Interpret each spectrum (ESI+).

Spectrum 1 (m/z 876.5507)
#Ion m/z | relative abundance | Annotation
184.073 | 5 | 
489.252 | 1 | 
693.483 | 18 | 
725.555 | 2 | 
794.494 | 3 | 
816.510 | 2 | C48H74NaO7P+•
817.476 | 14 | C47H71NaO8P+
817.526 | 2 | 
876.550 | 100 | precursor
Interpretation: Likely formula C50H80NO8P ([M+Na]+, ion C50H80NNaO8P+). Likely class: Glycerophospholipids. This scan alone may not settle the call. (p = 0.84). Elutes at 350 s.

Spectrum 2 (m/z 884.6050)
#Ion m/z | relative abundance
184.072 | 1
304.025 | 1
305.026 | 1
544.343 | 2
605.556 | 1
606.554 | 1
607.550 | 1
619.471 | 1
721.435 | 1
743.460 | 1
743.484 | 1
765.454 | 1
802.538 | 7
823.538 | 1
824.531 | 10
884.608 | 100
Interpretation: Composition C46H87NNaO13+; not identified further. This ion alone may not settle the call. Elutes at 352 s.

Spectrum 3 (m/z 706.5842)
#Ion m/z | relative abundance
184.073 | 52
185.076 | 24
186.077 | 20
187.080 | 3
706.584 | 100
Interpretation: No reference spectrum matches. Ranked ion formulas (unconfirmed): C38H81N3O6P+, score 0.34. Elutes at 354 s.

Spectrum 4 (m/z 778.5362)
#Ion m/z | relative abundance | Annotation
146.981 | 2 | C2H5NaO4P+
184.073 | 2 | 
573.488 | 3 | 
595.470 | 18 | 
719.463 | 19 | C39H69NaO8P+
776.037 | 1 | 
778.537 | 100 | precursor
Interpretation: Ion formula probably C42H78NNaO8P+. Likely class: Glycerophospholipids. (p = 0.51). Elutes at 364 s.

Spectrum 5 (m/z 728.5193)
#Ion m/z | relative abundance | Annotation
146.981 | 3 | C2H5NaO4P+
184.073 | 2 | 
523.470 | 5 | 
544.505 | 1 | C34H67NNaO2+
545.453 | 12 | 
545.509 | 3 | 
668.499 | 1 | C36H72NNaO6P+
669.446 | 15 | C35H67NaO8P+
669.499 | 6 | 
728.520 | 100 | precursor
Interpretation: Ion formula probably C38H76NNaO8P+. Likely class: Glycerophospholipids. This scan alone may not settle the call. (p = 0.73). Elutes at 367 s.

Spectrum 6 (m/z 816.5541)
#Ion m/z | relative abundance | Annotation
86.098 | 1 | 
146.982 | 1 | C2H5NaO4P+
184.073 | 4 | 
568.505 | 1 | C36H67NNaO2+
611.501 | 1 | 
633.484 | 13 | 
645.489 | 1 | C43H65O4+
692.502 | 1 | 
733.554 | 1 | 
757.477 | 12 | C42H71NaO8P+
758.559 | 1 | 
804.548 | 3 | 
805.547 | 1 | 
816.552 | 100 | precursor
Interpretation: Likely formula C45H80NO8P ([M+Na]+, ion C45H80NNaO8P+). Likely class: Glycerophospholipids. (p = 0.87). Elutes at 368 s.

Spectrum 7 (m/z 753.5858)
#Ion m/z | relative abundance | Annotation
570.522 | 20 | 
694.515 | 33 | C38H74NNaO6P+
753.589 | 100 | precursor
Interpretation: Likely formula C41H83N2O6P ([M+Na]+, ion C41H83N2NaO6P+). Likely class: Sphingolipids. (p = 0.82). Elutes at 398 s.

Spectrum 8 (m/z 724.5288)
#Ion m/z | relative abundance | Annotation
203.179 | 4 | C15H23+
266.284 | 5 | C18H36N+
361.274 | 93 | C23H37O3+
364.261 | 58 | C18H39NO4P+
484.282 | 5 | C25H43NO6P+
583.508 | 18 | C39H67O3+
706.514 | 5 | C41H73NO6P+
724.526 | 100 | precursor
Interpretation: Tentatively the lipid PE O-36:5 (C41H74NO7P, [M+H]+). (p = 0.59). Elutes at 401 s.

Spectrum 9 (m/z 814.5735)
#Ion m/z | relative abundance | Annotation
184.072 | 100 | 
185.074 | 20 | 
186.076 | 21 | 
187.078 | 4 | 
629.544 | 5 | 
631.498 | 20 | 
755.494 | 88 | C43H73NaO7P+
810.599 | 16 | 
Interpretation: Ion formula probably C46H82NNaO7P+. This scan alone may not settle the call. (p = 0.65). Elutes at 403 s.

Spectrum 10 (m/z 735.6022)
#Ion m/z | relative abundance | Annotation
184.073 | 100 | C5H15NO4P+
185.076 | 26 | 
Interpretation: Tentatively the lipid SM 35:0;O3 (C40H83N2O7P, [M+H]+). (p = 0.61). Elutes at 404 s.

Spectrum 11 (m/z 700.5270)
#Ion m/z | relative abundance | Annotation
337.274 | 84 | C21H37O3+
364.261 | 36 | 
559.508 | 11 | C37H67O3+
700.528 | 100 | precursor
Interpretation: Tentatively the lipid PE O-34:3 (C39H74NO7P, [M+H]+). (p = 0.58). Elutes at 407 s.

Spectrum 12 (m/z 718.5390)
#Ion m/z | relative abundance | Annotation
184.072 | 14 | C5H15NO4P+
577.519 | 100 | C37H69O4+
Interpretation: Ion formula probably C39H77NO8P+. Likely class: Glycerophospholipids. (p = 0.81). Elutes at 414 s.

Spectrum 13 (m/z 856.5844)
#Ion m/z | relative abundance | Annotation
184.073 | 15 | 
185.075 | 1 | 
651.551 | 1 | 
673.513 | 15 | 
797.510 | 21 | C45H75NaO8P+
811.608 | 3 | 
856.582 | 100 | precursor
Interpretation: Likely formula C48H84NO8P ([M+Na]+, ion C48H84NNaO8P+). Likely class: Glycerophospholipids. (p = 0.86). Elutes at 416 s.

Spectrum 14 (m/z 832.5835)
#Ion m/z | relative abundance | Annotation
146.981 | 1 | C2H5NaO4P+
184.073 | 2 | 
627.533 | 1 | 
649.515 | 16 | 
773.508 | 16 | C43H75NaO8P+
811.608 | 1 | 
829.902 | 1 | 
832.582 | 100 | precursor
Interpretation: Likely formula C46H84NO8P ([M+Na]+, ion C46H84NNaO8P+). Likely class: Glycerophospholipids. (p = 0.80). Elutes at 418 s.

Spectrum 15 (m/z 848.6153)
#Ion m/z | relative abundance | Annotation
184.073 | 22 | C5H15NO4P+
185.075 | 1 | 
848.619 | 100 | precursor
Interpretation: Ion formula probably C49H87NO8P+. Elutes at 431 s.

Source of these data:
Organism or sample type: Homo sapiens
Preparation in this study: Serum lipid extraction.
Material: serum
Method: LC-QTOF positive mode
Clinical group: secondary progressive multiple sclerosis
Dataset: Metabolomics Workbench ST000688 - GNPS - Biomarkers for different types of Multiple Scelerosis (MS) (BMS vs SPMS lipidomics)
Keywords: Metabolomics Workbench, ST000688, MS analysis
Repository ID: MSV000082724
